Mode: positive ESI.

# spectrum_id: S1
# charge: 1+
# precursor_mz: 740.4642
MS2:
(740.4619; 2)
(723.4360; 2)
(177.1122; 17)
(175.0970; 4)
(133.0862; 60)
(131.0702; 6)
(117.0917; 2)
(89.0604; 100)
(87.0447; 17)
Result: Likely HO-PEG16-OH, OCCOCCOCCOCCOCCOCCOCCOCCOCCOCCOCCOCCOCCOCCOCCOCCO (C32H66O17, [M+NH4]+). Estimated probability 0.83. tR 271 s.
Structure candidates for C32H66O17 [M+NH4]+, most likely first: HO-PEG16-OH, OCCOCCOCCOCCOCCOCCOCCOCCOCCOCCOCCOCCOCCOCCOCCOCCO 83%; other 17%
Fragment ions: 740.4619 = C32H70NO17+ (precursor); 177.1122 = C8H17O4+; 133.0862 = C6H13O3+; 131.0702 = C6H11O3+; 89.0604 = C4H9O2+; 87.0447 = C4H7O2+

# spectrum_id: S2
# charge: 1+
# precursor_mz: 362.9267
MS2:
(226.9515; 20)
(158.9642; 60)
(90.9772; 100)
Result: Likely inorganic or metal-containing ion. Estimated probability 0.80. tR 275 s.

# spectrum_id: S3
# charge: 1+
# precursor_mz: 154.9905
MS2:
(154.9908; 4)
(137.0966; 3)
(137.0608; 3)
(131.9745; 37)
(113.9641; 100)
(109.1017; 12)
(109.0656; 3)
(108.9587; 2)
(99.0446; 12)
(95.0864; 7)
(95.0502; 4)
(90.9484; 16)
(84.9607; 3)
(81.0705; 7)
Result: Likely iron adduct ion: FeC4H7N2O+. Estimated probability 0.92. tR 281 s.

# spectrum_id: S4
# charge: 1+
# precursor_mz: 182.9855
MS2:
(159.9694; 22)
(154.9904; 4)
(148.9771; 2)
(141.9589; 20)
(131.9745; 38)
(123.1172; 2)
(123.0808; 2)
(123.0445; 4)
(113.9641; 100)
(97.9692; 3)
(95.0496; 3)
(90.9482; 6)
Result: Likely inorganic or metal-containing ion. Estimated probability 0.80. tR 305 s.

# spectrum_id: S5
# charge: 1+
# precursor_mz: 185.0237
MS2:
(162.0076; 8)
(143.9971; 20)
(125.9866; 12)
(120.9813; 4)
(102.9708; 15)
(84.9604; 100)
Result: Likely calcium adduct ion: CaC5H9N2O3+. Estimated probability 0.93. tR 308 s.

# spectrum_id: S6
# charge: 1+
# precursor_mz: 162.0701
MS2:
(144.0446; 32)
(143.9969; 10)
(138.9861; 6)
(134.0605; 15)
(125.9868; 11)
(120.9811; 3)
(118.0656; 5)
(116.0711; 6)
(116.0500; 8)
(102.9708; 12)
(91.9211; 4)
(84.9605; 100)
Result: No formula scored well. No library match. tR 309 s.

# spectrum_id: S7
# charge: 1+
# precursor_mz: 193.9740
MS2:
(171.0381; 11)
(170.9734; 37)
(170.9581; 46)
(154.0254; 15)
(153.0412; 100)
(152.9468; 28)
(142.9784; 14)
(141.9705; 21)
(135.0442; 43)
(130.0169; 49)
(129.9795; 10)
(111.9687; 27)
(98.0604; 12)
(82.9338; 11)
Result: No formula scored well. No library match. tR 325 s.

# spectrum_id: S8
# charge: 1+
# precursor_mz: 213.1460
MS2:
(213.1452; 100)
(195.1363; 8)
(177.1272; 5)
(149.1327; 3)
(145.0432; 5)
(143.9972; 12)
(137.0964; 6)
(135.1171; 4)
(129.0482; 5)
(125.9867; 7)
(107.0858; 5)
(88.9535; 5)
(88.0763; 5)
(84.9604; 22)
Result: Precursor loses H2O to 195.1363. Small ions: 137.0964 C9H13O+. No formula scored well. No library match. tR 332 s.

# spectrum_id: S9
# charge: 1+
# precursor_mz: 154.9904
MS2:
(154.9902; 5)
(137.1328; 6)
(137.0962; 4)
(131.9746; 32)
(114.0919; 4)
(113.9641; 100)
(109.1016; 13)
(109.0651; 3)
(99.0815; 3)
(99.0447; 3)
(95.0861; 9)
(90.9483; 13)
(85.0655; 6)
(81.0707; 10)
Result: Likely iron adduct ion: FeC4H7N2O+. Estimated probability 0.92. tR 332 s.

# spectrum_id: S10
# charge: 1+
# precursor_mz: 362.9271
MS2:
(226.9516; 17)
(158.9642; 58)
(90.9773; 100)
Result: Likely salt cluster ion: C5H5O10Na6+. Estimated probability 0.94. tR 338 s.

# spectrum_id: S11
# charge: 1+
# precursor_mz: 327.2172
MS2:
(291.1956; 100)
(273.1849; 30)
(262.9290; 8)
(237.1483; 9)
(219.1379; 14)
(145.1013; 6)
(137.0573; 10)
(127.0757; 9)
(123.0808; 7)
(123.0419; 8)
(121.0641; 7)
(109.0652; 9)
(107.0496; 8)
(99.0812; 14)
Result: C18H31O5+; most likely C18H30O5 as [M+H]+. No structure assigned. Estimated probability 0.82. tR 341 s.
Fragment ions: 291.1956 = C18H27O3+; 273.1849 = C18H25O2+; 145.1013 = C11H13+; 127.0757 = C7H11O2+; 123.0808 = C8H11O+; 109.0652 = C7H9O+; 107.0496 = C7H7O+; 99.0812 = C6H11O+

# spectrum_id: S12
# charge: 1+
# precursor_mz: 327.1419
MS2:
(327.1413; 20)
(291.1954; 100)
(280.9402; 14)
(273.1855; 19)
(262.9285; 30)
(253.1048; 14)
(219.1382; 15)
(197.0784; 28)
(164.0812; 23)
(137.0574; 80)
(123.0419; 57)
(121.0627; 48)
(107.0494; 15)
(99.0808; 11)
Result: Ion formula probably C14H24NaO7+. This spectrum alone may not be enough to confirm it. Estimated probability 0.71. tR 344 s.
Fragment ions: 327.1413 = C14H24NaO7+ (precursor); 253.1048 = C11H18NaO5+; 197.0784 = C8H14NaO4+; 137.0574 = C6H10NaO2+; 123.0419 = C5H8NaO2+; 121.0627 = C6H10NaO+; 107.0494 = C7H7O+; 99.0808 = C6H11O+

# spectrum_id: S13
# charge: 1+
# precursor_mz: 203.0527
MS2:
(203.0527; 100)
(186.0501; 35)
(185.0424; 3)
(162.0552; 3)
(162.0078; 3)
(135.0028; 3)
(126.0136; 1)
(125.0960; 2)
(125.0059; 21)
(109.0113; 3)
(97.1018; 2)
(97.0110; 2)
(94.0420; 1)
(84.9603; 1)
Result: [M+H]+ of C12H10OS; best candidate, uncertain: Diphenylsulfoxide, [O-][S+](c1ccccc1)c1ccccc1. Likely class: Benzene and substituted derivatives. Estimated probability 0.64. tR 347 s.
Structure candidates for C12H10OS [M+H]+, most likely first: Diphenylsulfoxide, [O-][S+](c1ccccc1)c1ccccc1 64%; other 36%
Fragment ions: 203.0527 = C12H11OS+ (precursor); 186.0501 = C12H10S+•; 185.0424 = C12H9S+; 125.0059 = C6H5OS+; 109.0113 = C6H5S+; 97.0110 = C5H5S+

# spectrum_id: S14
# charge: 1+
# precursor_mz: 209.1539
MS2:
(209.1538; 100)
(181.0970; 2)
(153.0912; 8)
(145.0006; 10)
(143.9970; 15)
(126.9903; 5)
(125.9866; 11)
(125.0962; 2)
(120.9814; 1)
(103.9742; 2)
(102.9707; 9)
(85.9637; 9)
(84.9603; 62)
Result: Ion formula probably C13H21O2+. This spectrum alone may not be enough to confirm it. tR 356 s.

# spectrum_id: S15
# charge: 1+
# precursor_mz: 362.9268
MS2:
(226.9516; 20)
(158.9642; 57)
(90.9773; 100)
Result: Likely inorganic or metal-containing ion. Estimated probability 0.80. tR 365 s.

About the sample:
MS platform: Q Exactive
Method: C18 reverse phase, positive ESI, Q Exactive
Run type: blank
Project: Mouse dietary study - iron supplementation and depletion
